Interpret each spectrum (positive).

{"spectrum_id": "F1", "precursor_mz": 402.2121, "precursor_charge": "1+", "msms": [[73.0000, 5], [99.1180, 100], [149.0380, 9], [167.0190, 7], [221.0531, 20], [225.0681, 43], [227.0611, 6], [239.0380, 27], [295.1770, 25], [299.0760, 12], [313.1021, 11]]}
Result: Reads as siloxane background ion. A better scan would help confirm this. Confidence 0.93. Observed at 50.9 min.

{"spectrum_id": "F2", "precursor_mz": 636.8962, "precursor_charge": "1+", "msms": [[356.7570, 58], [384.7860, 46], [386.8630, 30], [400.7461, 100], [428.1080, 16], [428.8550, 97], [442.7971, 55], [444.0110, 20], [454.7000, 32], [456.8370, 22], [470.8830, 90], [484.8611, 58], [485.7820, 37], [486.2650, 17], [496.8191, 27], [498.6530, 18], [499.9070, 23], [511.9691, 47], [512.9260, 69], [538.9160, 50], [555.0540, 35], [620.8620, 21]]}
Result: Reads as inorganic or metal-containing ion. Confidence 0.65. Observed at 50.9 min.

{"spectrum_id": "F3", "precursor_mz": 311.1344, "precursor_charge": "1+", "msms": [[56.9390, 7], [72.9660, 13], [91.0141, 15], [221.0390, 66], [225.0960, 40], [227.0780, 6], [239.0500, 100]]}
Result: Reads as siloxane background ion. A better scan would help confirm this. Confidence 0.93. Observed at 50.9 min.

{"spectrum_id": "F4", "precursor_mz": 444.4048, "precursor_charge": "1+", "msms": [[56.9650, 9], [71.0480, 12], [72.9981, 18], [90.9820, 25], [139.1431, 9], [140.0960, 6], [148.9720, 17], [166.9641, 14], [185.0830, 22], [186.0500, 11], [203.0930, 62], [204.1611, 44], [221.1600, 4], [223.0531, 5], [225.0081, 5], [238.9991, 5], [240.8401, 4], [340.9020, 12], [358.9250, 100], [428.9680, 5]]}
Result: Ion formula probably C26H54NO4+. Some main peaks are unassigned, so the spectrum may be mixed. Observed at 50.9 min.

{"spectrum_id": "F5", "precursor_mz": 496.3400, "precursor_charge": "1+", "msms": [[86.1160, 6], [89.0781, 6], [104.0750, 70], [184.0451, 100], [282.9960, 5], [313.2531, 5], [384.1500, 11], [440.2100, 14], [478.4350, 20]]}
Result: Tentative formulas, best first: C24H51NO7P+ 0.18. Observed at 50.9 min.

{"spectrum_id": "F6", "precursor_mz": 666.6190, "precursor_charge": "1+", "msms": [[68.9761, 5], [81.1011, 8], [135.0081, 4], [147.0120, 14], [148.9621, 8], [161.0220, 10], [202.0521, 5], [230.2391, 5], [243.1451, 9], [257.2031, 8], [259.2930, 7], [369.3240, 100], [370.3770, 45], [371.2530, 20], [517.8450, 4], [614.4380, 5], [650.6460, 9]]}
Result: Ion formula C45H80NO2+; adduct and structure open. A better scan would help confirm this. Some main peaks are unassigned, so the spectrum may be mixed. Observed at 50.9 min.

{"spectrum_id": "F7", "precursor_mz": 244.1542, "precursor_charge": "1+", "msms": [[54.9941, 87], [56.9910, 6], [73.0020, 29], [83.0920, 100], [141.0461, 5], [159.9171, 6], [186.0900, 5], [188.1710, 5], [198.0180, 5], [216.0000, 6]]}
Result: Ion formula probably C12H22NO4+. Some main peaks are unassigned, so the spectrum may be mixed. Observed at 50.9 min.

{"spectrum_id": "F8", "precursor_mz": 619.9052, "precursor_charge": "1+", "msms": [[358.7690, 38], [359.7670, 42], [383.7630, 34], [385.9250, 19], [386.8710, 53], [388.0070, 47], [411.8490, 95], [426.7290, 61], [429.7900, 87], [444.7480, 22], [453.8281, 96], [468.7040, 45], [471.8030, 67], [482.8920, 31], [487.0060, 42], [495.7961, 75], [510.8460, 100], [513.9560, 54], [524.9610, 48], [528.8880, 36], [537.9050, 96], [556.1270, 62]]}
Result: Reads as inorganic or metal-containing ion. Confidence 0.65. Observed at 50.9 min.

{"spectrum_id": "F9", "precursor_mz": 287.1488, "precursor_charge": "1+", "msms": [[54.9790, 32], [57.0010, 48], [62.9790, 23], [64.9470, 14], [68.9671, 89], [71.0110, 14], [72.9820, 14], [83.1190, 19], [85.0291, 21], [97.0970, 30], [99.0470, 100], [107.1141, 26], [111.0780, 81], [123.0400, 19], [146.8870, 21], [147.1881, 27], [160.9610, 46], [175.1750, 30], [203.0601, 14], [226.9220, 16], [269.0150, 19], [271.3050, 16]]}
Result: No confident match or formula. Observed at 50.9 min.

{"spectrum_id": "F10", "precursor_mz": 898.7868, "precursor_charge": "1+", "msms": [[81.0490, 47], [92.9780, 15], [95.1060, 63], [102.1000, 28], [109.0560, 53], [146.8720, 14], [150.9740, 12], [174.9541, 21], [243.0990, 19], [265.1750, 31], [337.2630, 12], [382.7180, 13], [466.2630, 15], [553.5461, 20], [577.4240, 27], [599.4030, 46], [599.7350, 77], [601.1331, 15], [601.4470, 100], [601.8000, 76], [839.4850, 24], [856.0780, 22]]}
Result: Ion formula probably C57H104NO6+. Some main peaks are unassigned, so the spectrum may be mixed. Observed at 50.9 min.

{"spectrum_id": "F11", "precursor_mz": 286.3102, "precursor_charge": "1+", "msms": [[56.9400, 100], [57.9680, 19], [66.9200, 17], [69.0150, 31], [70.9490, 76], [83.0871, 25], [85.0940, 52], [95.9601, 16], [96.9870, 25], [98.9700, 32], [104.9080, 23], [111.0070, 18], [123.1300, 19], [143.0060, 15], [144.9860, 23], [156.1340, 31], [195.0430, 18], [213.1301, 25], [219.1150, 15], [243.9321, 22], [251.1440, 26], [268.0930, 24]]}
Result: Ion formula probably C18H40NO+. Some main peaks are unassigned, so the spectrum may be mixed. Observed at 50.9 min.

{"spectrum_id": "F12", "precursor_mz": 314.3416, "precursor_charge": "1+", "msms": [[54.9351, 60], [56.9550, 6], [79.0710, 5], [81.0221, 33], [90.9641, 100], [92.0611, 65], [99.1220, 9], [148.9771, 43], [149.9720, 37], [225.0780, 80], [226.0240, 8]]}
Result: Ion formula probably C20H44NO+. Some main peaks are unassigned, so the spectrum may be mixed. Observed at 50.9 min.

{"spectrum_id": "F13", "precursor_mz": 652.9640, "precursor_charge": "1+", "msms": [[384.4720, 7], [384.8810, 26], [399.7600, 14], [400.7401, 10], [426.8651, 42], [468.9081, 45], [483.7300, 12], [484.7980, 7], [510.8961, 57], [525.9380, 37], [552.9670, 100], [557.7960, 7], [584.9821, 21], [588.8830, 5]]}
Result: Reads as inorganic or metal-containing ion. Confidence 0.65. Observed at 50.9 min.

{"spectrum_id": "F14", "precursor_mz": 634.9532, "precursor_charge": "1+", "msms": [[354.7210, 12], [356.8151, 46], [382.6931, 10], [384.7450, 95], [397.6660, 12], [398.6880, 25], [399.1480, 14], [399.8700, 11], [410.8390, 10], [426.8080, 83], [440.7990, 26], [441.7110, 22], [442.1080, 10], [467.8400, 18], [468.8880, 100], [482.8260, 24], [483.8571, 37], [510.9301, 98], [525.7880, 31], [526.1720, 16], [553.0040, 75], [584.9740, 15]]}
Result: Reads as inorganic or metal-containing ion. Confidence 0.65. Observed at 50.9 min.

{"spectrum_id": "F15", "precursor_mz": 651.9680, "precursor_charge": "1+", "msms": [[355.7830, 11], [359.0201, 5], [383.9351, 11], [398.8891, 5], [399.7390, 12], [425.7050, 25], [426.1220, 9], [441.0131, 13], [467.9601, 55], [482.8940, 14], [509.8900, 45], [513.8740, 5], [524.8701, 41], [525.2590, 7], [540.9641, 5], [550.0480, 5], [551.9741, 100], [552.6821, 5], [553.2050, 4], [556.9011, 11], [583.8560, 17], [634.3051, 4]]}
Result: Reads as inorganic or metal-containing ion. Confidence 0.65. Observed at 50.9 min.

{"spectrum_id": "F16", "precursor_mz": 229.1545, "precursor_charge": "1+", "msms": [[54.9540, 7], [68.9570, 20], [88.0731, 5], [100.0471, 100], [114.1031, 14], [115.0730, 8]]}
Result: Ion formula probably C11H21N2O3+. A better scan would help confirm this. Some main peaks are unassigned, so the spectrum may be mixed. Observed at 50.9 min.

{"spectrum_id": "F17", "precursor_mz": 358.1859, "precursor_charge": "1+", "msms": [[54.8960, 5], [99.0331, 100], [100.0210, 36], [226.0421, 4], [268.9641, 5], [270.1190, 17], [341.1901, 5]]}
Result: Ion formula probably C17H28NO7+. A better scan would help confirm this. Some main peaks are unassigned, so the spectrum may be mixed. Observed at 50.9 min.

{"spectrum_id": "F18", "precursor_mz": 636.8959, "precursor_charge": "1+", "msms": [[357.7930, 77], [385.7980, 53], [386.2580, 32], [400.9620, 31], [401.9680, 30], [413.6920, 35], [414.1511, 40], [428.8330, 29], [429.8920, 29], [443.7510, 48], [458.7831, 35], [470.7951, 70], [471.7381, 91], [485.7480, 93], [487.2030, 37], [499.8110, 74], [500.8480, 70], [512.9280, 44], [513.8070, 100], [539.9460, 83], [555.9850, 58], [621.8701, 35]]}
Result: Reads as inorganic or metal-containing ion. Confidence 0.65. Observed at 50.9 min.

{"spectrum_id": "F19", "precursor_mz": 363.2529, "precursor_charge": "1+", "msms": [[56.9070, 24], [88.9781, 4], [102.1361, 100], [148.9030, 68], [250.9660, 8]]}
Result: Ion formula probably C22H35O4+. A better scan would help confirm this. Some main peaks are unassigned, so the spectrum may be mixed. Observed at 50.9 min.

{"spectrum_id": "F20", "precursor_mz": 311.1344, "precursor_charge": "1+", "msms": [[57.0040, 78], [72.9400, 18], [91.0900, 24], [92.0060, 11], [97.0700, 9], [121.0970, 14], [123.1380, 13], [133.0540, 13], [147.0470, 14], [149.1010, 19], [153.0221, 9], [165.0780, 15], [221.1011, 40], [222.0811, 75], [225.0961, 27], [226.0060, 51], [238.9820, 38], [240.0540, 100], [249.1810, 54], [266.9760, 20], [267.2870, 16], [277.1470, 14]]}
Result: Reads as siloxane background ion. A better scan would help confirm this. Confidence 0.93. Observed at 50.9 min.

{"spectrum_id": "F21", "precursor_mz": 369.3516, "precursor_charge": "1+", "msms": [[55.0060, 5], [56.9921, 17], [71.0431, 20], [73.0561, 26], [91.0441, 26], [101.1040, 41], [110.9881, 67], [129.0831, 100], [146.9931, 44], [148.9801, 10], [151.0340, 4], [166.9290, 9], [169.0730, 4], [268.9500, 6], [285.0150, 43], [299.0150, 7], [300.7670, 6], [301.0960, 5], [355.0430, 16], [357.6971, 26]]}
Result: Ion formula probably C27H45+. May be an in-source fragment. Some main peaks are unassigned, so the spectrum may be mixed. Observed at 50.9 min.

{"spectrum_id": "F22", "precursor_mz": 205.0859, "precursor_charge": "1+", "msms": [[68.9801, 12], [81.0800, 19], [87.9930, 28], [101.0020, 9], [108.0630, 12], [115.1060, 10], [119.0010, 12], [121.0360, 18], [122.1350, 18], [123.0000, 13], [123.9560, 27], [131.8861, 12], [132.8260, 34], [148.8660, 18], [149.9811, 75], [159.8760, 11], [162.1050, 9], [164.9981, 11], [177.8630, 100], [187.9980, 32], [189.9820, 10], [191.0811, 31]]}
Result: Ion formula probably C12H13O3+. Some main peaks are unassigned, so the spectrum may be mixed. Observed at 50.9 min.

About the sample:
Organism or sample type: Homo sapiens
Mass spectrometer: Orbitrap Eclipse
Study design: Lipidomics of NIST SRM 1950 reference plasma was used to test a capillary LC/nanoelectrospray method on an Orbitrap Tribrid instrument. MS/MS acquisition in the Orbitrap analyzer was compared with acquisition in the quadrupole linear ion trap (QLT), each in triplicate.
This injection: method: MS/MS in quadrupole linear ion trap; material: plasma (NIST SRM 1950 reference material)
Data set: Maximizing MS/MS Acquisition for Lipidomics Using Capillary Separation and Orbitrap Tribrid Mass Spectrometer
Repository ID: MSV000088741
